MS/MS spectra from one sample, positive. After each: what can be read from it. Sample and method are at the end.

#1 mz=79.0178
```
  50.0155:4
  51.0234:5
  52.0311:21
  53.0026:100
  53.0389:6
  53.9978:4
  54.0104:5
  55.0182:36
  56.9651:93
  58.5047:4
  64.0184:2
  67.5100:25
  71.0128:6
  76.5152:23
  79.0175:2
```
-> Ion formula C5H3O+; adduct and structure open. Another ion of the same compound would help confirm this. Retention time: 9.0 min.

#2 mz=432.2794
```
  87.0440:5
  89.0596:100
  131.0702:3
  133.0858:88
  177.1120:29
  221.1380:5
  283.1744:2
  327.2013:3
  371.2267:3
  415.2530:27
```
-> Likely Nonaethylene glycol, OCCOCCOCCOCCOCCOCCOCCOCCOCCO (C18H38O10, [M+NH4]+). Class: Organooxygen compounds. Retention time: 9.2 min.
Candidates for C18H38O10 [M+NH4]+, with the chance of each: Nonaethylene glycol, OCCOCCOCCOCCOCCOCCOCCOCCOCCO, p=88%; something else, p=12%
Peak formulas, by exact mass: 87.0440 C4H7O2+; 89.0596 C4H9O2+; 133.0858 C6H13O3+; 177.1120 C8H17O4+; 221.1380 C10H21O5+; 415.2530 C18H39O10+

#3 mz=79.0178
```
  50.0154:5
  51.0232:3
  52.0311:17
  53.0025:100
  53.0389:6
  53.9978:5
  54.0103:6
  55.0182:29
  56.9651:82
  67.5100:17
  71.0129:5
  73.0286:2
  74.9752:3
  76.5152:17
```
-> Ion formula C5H3O+; adduct and structure open. Another ion of the same compound would help confirm this. Retention time: 9.3 min.

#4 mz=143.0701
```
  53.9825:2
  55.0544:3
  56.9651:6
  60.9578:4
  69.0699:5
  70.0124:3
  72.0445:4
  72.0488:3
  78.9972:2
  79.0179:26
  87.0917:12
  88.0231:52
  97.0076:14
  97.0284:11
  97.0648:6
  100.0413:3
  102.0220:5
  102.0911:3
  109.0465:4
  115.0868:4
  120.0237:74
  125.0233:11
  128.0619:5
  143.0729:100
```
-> Mass differences fit C2H6O to 97.0284. Fragments with one fitting formula: 97.0648 C6H9O+, 97.0284 C5H5O2+, 69.0699 C5H9+. No confident formula. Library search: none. Retention time: 9.0 min.

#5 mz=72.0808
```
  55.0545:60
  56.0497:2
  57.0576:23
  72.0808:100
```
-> Ion C4H10N+, likely [M+H]+ of C4H9N; structure open. Retention time: 9.3 min.
Candidates, with the chance of each: Pyrrolidine, C1CCNC1 as [M+H]+, p=38%; 1-amino-2-methylpropan-2-ol, CC(C)(O)CN as [M+H-H2O]+, p=5%; something else, p=57%
Peak formulas, by exact mass: 55.0545 C4H7+; 72.0808 C4H10N+ precursor

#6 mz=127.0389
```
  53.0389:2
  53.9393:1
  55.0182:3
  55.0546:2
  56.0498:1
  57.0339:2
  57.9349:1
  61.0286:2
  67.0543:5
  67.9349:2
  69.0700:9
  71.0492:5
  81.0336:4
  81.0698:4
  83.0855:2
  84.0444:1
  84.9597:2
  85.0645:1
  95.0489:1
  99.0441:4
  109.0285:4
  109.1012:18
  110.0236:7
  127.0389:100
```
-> Ion formula probably C6H7O3+. Retention time: 9.3 min.

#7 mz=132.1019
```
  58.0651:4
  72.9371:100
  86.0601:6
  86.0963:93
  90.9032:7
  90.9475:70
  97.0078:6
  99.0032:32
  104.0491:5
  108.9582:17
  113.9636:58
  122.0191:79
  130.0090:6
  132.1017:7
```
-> Ion formula C6H14NO2+; adduct and structure open. Some main peaks are unassigned, so the spectrum may be mixed. Retention time: 9.1 min.

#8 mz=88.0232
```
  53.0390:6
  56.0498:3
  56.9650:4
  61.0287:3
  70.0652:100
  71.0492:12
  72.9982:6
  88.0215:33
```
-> No confident formula. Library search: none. Retention time: 9.0 min.

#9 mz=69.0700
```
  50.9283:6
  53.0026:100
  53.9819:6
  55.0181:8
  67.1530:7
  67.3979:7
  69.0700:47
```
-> Ion formula probably C5H9+. A better scan would help confirm this. Retention time: 9.0 min.

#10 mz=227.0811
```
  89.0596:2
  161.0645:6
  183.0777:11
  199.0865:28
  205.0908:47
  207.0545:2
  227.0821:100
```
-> Mass differences fit CO to 199.0865. Fragments with one fitting formula: 89.0596 C4H9O2+. No confident formula. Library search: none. Retention time: 9.2 min.

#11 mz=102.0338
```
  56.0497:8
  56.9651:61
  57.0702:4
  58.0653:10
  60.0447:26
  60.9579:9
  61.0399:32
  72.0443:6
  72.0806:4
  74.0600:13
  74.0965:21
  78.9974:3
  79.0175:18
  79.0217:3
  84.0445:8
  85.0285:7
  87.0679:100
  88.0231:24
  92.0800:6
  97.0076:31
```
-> No confident formula. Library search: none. Retention time: 9.3 min.

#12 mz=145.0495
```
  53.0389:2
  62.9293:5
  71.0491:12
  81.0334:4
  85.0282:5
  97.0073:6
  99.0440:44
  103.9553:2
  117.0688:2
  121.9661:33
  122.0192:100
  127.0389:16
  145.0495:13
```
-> Ion formula C6H9O4+; adduct and structure open. Some main peaks are unassigned, so the spectrum may be mixed. Retention time: 9.1 min.

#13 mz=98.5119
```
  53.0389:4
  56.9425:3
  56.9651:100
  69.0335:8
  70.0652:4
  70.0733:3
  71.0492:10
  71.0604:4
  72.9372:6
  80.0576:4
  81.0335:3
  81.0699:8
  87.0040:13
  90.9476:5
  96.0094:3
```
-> No confident formula. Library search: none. Retention time: 9.0 min.

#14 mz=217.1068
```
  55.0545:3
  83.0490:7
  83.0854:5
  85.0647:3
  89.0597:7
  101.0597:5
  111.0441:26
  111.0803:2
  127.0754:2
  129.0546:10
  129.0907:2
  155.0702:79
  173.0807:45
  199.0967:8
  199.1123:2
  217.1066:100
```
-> Tentatively Lactone G (AA-DEG), O=C1CCCCC(=O)OCCOCCO1 or a related isomer (C10H16O5, [M+H]+). Retention time: 9.1 min.
Candidates for C10H16O5 [M+H]+, with the chance of each: Lactone G (AA-DEG), O=C1CCCCC(=O)OCCOCCO1, p=31%; something else, p=69%
Peak formulas, by exact mass: 83.0490 C5H7O+; 83.0854 C6H11+; 85.0647 C5H9O+; 89.0597 C4H9O2+; 101.0597 C5H9O2+; 111.0441 C6H7O2+; 129.0546 C6H9O3+; 155.0702 C8H11O3+; 173.0807 C8H13O4+; 199.0967 C10H15O4+; 217.1066 C10H17O5+ precursor

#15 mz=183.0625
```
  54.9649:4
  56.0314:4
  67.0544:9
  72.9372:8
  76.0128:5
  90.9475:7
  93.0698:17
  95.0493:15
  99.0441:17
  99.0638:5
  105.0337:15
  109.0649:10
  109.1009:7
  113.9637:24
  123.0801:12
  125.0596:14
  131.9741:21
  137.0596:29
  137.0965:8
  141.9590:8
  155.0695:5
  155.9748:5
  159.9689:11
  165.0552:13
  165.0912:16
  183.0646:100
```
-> Fragments with one fitting formula: 99.0441 C5H7O2+, 67.0544 C5H7+. No confident formula. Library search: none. Retention time: 9.0 min.

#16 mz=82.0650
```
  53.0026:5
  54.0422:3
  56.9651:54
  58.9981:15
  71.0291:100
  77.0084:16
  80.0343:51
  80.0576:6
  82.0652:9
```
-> Ion formula C5H8N+; adduct and structure open. Another ion of the same compound would help confirm this. Some main peaks are unassigned, so the spectrum may be mixed. Retention time: 9.2 min.

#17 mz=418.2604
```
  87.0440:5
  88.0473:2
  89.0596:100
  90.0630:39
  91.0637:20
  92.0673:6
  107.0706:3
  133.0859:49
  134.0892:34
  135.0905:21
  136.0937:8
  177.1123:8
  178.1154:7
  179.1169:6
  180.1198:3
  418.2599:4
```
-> Fragments with one fitting formula: 133.0859 C6H13O3+, 89.0596 C4H9O2+, 87.0440 C4H7O2+. Possible markers: 133.0859 (polyethylene glycol unit), 89.0596 (polyethylene glycol unit). No confident formula. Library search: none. Retention time: 9.2 min.

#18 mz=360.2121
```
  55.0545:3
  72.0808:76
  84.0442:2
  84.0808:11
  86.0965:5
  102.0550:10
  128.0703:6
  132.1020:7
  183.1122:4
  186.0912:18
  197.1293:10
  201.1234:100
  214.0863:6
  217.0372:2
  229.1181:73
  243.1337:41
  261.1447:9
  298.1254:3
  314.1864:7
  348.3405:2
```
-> Ion formula probably C16H30N3O6+. A better scan would help confirm this. Retention time: 9.0 min.
Peak formulas, by exact mass: 72.0808 C4H10N+; 84.0808 C5H10N+; 86.0965 C5H12N+; 102.0550 C4H8NO2+; 128.0703 C6H10NO2+; 132.1020 C6H14NO2+; 183.1122 C9H15N2O2+; 186.0912 C12H12NO+; 197.1293 C10H17N2O2+; 201.1234 C9H17N2O3+; 214.0863 C13H12NO2+; 229.1181 C10H17N2O4+; 243.1337 C11H19N2O4+; 261.1447 C11H21N2O5+

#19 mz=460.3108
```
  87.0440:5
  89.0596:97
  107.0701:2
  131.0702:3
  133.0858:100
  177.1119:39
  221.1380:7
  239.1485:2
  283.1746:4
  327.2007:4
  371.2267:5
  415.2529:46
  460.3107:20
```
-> [M+NH4]+ of C20H42O10; best candidate, uncertain: PEG-10EO, CCOCCOCCOCCOCCOCCOCCOCCOCCOCCO. Class: Organooxygen compounds. Retention time: 9.2 min.
Candidates for C20H42O10 [M+NH4]+, with the chance of each: PEG-10EO, CCOCCOCCOCCOCCOCCOCCOCCOCCOCCO, p=55%; something else, p=45%
Peak formulas, by exact mass: 87.0440 C4H7O2+; 89.0596 C4H9O2+; 133.0858 C6H13O3+; 177.1119 C8H17O4+; 221.1380 C10H21O5+; 327.2007 C14H31O8+; 371.2267 C16H35O9+; 415.2529 C18H39O10+; 460.3107 C20H46NO10+ precursor

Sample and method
Species: Homo sapiens
Method: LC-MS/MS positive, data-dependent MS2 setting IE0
Material: stool
Extract: lyophilized
Treatment: vegan diet
Study: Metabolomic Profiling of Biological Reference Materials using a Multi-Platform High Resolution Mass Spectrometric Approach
Keywords: Metabolomics, Biofluid
